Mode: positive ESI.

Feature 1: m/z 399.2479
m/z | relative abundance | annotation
301.1414 | 100 | C11H26O7P+ (loss of C7H14)
383.3322 | 55 | 
149.0219 | 12 | 
313.1546 | 6 | 
205.0842 | 4 | 
365.3192 | 3 | 
299.1652 | 3 | 
313.2758 | 3 | 
199.0743 | 3 | 
383.2331 | 3 | 
383.2012 | 3 | 
59.0638 | 3 | 
284.2975 | 2 | 
Annotation?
Best ion formula, uncertain: C18H40O7P+. This spectrum alone may not be enough to confirm it. RT = 177 s.
Ranked candidates for C18H39O7P [M+H]+: Tri(butoxyethyl)phosphate, CCCCOCCOP(=O)(OCCOCCCC)OCCOCCCC (0.44) | other (0.56)

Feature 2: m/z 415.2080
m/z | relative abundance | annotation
301.1416 | 100 | C16H22NaO4+
383.3324 | 62 | 
119.0853 | 26 | C9H11+
399.3237 | 11 | 
399.2632 | 7 | 
149.0261 | 7 | 
383.2596 | 6 | 
415.2080 | 6 | C22H32NaO6+ (precursor)
399.2364 | 5 | 
313.1444 | 4 | C19H21O4+
399.3010 | 4 | 
356.9723 | 4 | 
132.1399 | 4 | 
338.9594 | 4 | 
199.0750 | 4 | 
313.2778 | 4 | 
381.3285 | 3 | 
205.0814 | 3 | 
135.0835 | 3 | 
299.1622 | 3 | 
292.9835 | 3 | 
279.1692 | 3 | 
59.0643 | 3 | 
What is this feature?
Best ion formula, uncertain: C22H32NaO6+. RT = 177 s

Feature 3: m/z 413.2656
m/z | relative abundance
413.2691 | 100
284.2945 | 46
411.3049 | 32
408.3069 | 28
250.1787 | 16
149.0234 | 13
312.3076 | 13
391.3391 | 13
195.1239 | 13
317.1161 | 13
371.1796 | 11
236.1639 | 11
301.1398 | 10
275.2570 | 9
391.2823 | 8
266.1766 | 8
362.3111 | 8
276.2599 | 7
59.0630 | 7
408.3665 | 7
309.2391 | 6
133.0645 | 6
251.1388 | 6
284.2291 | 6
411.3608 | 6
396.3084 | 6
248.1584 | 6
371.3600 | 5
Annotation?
Best ion formula, uncertain: C24H38NaO4+. Some main peaks are unassigned, so the spectrum may be mixed. RT = 180 s

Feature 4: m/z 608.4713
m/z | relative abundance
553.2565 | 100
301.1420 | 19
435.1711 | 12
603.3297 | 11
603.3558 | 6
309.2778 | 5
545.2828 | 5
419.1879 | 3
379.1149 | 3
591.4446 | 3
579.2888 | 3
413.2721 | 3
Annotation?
Ion formula C32H66NO9+; adduct and structure open. A better scan would help confirm this. Some main peaks are unassigned, so the spectrum may be mixed. RT = 180 s

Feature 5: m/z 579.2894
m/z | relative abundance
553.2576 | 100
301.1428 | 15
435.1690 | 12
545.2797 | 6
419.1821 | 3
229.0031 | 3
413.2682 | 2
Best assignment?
Best ion formula, uncertain: C32H44NaO8+. A better scan would help confirm this. Some main peaks are unassigned, so the spectrum may be mixed. RT = 180 s

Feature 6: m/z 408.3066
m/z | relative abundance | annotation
284.2953 | 100 | C18H38NO+
195.1217 | 28 | 
149.0237 | 27 | C8H5O3+
250.1769 | 26 | 
391.3427 | 18 | 
371.3696 | 16 | 
317.1130 | 15 | 
266.1742 | 12 | C15H24NO3+
312.2968 | 11 | 
371.2007 | 9 | 
353.3189 | 8 | 
317.2124 | 8 | 
133.0869 | 7 | 
236.1623 | 7 | 
362.3054 | 7 | C23H40NO2+ (loss of CH2O2)
371.1628 | 7 | 
89.0636 | 6 | 
167.0420 | 5 | 
371.2480 | 5 | 
130.1593 | 5 | C8H20N+
177.1126 | 5 | 
391.2703 | 5 | 
371.3210 | 4 | 
317.1380 | 4 | 
309.2300 | 4 | 
221.1849 | 4 | 
157.0933 | 4 | 
371.2208 | 4 | 
Annotation?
Best ion formula, uncertain: C24H42NO4+. A better scan would help confirm this. RT = 179 s.
Ranked candidates for C24H38O4 [M+NH4]+: Dioctyl Phthalate, CCCCCCCCOC(=O)c1ccccc1C(=O)OCCCCCCCC (0.09) | Diisooctyl phthalate, CC(C)CCCCCOC(=O)c1ccccc1C(=O)OCCCCCC(C)C (0.06) | other (0.85)

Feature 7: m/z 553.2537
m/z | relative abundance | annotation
553.2571 | 100 | C33H38NaO6+ (precursor)
435.1709 | 27 | 
229.0019 | 11 | 
545.2853 | 9 | 
183.0430 | 5 | C10H8NaO2+
413.2667 | 4 | 
419.1801 | 3 | 
379.1116 | 3 | 
545.3991 | 2 | 
284.2979 | 1 | 
165.0323 | 1 | C10H6NaO+
413.3207 | 1 | 
514.4177 | 1 | 
411.3096 | 1 | 
536.3510 | 1 | 
Identity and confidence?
C33H38NaO6+; most likely C33H38O6 as [M+Na]+. No structure assigned. This ion alone may not settle the call. RT = 180 s

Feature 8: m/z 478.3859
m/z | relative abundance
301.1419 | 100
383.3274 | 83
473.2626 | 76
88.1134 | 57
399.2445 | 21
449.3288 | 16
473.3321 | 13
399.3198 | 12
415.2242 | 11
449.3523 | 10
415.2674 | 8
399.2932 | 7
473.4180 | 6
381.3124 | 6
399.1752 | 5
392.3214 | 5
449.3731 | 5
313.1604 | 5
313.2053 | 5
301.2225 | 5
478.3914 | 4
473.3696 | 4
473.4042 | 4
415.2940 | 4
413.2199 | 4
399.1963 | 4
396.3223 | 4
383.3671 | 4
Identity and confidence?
Best ion formula, uncertain: C29H52NO4+. A better scan would help confirm this. Some main peaks are unassigned, so the spectrum may be mixed. RT = 178 s

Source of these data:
Source: Mus musculus
Sex: male
Material: retinal tissue
Time: 1 year old
Method: QTOF positive mode
Title: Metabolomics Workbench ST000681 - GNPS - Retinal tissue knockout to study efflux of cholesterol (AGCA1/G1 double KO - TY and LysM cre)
